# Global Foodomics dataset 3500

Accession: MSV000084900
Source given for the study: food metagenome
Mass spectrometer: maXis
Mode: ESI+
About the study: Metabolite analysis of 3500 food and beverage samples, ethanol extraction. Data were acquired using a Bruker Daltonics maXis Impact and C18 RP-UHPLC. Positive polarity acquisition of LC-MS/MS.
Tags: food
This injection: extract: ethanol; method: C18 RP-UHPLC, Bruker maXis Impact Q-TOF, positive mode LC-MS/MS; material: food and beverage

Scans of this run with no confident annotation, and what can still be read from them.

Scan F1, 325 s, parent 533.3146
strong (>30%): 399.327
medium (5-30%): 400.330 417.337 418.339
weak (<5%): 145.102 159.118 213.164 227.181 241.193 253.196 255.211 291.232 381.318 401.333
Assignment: [M+H]+ of C27H48O8S; a weak lead is CC(CCCC(CO)CO)C1CCC2C3C(O)CC4CC(OS(=O)(=O)O)CCC4(C)C3CC(O)C12C or something close to it. Class: Steroids and steroid derivatives. Confidence 0.52.
Ranked candidates for C27H48O8S [M+H]+: 25% 5b-Cyprinol sulfate, CC(CCCC(CO)COS(=O)(=O)O)C1CCC2C3C(O)CC4CC(O)CCC4(C)C3CC(O)C12C; 9% CC(CCCC(CO)CO)C1CCC2C3C(O)CC4CC(OS(=O)(=O)O)CCC4(C)C3CC(O)C12C; 3% CC(CO)C(CCC(C)C1CCC2C3C(O)CC4CC(O)CCC4(C)C3CC(O)C12C)OS(=O)(=O)O (in silico); 63% something else
Peaks: 399.327: C24H47O2S+; 255.211: C19H27+; 213.164: C16H21+

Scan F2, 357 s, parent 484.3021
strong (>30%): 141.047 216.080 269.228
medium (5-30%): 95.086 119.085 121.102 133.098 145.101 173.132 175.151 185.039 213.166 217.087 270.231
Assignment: Small ions: 173.132 C13H17+, 145.101 C11H13+, 121.102 C9H13+, 119.085 C9H11+. No confident formula. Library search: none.

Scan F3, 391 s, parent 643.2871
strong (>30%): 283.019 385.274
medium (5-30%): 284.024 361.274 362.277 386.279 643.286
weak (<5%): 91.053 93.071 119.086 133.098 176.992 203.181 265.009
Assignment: Likely the lipid LPI 20:4 (C29H49O12P, [M+Na]+). Confidence 0.87.
Peaks: 643.286: precursor; 385.274: C25H37O3+; 361.274: C23H37O3+; 283.019: C6H13NaO9P+; 265.009: C6H11NaO8P+

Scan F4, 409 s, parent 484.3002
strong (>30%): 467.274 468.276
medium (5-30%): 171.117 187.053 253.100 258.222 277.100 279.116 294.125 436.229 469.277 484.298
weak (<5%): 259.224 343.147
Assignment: Mass differences fit NH3 to 467.274. Small ions: 171.117 C13H15+. No confident formula. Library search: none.

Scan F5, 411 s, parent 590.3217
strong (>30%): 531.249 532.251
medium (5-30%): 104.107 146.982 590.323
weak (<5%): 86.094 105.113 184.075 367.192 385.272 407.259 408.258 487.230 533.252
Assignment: Tentatively the lipid LPC 22:6 (C30H50NO7P, [M+Na]+). Confidence 0.63.
Peaks: 590.323: precursor; 531.249: C27H41NaO7P+ (loss of C3H9N); 146.982: C2H5NaO4P+; 104.107: C5H14NO+

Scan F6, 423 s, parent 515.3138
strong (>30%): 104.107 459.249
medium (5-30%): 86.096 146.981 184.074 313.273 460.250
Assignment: Mass differences fit C4H8 to 459.249. Small ions: 104.107 C5H14NO+, 86.096 C5H12N+. Commonly read as 104.107 (choline), though other structures fit. No confident formula. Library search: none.

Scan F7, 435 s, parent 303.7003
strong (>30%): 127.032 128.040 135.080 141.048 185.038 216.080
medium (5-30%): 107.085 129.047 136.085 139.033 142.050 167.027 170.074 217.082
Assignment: No confident formula. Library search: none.

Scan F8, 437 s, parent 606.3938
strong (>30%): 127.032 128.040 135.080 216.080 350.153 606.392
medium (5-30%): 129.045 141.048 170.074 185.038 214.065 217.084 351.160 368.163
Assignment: Tentative formulas, best first: C33H56N3O5S+ (score 0.27, explains 92%). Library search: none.

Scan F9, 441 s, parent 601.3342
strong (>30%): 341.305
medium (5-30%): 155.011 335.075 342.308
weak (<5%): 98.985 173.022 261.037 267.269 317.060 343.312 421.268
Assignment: Likely the lipid LPI 18:0 (C27H53O12P, [M+H]+). Confidence 0.78.
Peaks: 341.305: C21H41O3+; 155.011: C3H8O5P+

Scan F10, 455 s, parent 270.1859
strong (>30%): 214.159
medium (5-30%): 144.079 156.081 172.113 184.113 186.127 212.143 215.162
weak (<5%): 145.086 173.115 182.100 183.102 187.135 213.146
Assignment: Likely formula C18H23NO ([M+H]+, ion C18H24NO+). Confidence 0.90.
Peaks: 214.159: C15H20N+ (loss of C3H4O); 212.143: C15H18N+ (loss of C3H6O); 186.127: C13H16N+ (loss of C5H8O); 184.113: C13H14N+ (loss of C5H10O); 172.113: C12H14N+ (loss of C6H10O); 156.081: C11H10N+

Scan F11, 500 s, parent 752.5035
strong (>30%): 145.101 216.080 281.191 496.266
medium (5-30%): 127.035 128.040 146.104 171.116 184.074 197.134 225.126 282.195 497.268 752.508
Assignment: Small ions: 171.116 C13H15+, 145.101 C11H13+. No confident formula. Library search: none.

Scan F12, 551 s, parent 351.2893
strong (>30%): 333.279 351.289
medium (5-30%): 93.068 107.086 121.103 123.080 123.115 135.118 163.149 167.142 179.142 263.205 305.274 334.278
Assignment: The ion is C22H39O3+. A better scan would help confirm this.

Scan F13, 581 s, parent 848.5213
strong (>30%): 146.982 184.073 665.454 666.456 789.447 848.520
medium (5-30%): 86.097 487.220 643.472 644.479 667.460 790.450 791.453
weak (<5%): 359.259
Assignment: Likely the lipid PC 40:10 (C48H76NO8P, [M+Na]+). Confidence 0.74.
Peaks: 848.520: precursor; 789.447: C45H67NaO8P+ (loss of C3H9N); 643.472: C43H63O4+; 487.220: C25H37NaO6P+; 359.259: C23H35O3+; 146.982: C2H5NaO4P+; 86.097: C5H12N+

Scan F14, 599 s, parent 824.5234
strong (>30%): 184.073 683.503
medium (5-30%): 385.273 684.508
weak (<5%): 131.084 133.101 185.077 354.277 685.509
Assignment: Tentative composition C46H76NNaO8P+. A better scan would help confirm this. Confidence 0.74.
Peaks: 385.273: C25H37O3+

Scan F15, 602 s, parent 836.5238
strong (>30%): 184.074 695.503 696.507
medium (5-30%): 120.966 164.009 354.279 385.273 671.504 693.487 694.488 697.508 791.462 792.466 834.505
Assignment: Tentative composition C49H75NO8P+. Class: Glycerophospholipids. Confidence 0.88.
Peaks: 791.462: C47H68O8P+ (loss of C2H7N); 695.503: C47H67O4+; 671.504: C45H67O4+; 385.273: C25H37O3+; 354.279: C24H36NO+
